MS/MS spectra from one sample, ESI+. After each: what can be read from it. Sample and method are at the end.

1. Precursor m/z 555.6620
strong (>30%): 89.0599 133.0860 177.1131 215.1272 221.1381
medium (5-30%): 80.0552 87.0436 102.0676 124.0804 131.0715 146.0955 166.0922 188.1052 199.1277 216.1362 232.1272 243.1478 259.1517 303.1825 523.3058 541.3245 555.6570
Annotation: Low-mass fragments fit 89.0599 C4H9O2+, 87.0436 C4H7O2+. No confident formula. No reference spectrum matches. Elutes at 232 s.

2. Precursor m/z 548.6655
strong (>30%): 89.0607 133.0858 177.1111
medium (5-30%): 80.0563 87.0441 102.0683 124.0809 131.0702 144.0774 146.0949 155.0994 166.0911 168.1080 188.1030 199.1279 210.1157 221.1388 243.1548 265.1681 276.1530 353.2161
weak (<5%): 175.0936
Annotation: Low-mass fragments fit 89.0607 C4H9O2+, 87.0441 C4H7O2+. No confident formula. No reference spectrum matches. Elutes at 232 s.

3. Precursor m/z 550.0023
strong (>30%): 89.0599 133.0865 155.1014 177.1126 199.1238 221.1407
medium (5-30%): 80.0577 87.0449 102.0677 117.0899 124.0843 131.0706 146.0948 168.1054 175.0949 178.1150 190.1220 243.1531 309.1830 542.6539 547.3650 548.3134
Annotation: Low-mass fragments fit 89.0599 C4H9O2+, 87.0449 C4H7O2+. No confident formula. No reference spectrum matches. Elutes at 232 s.

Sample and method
Species: Homo sapiens
Acquired on: maXis impact HD
Preparation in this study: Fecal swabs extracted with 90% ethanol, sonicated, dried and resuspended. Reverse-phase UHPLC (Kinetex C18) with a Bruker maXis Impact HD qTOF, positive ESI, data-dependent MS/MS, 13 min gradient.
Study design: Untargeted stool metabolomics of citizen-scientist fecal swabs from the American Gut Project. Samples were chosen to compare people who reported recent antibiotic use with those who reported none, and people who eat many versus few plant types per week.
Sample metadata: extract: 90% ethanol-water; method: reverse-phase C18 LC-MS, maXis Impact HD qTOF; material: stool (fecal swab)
Title: American Gut Phase 1 - Metabolomics
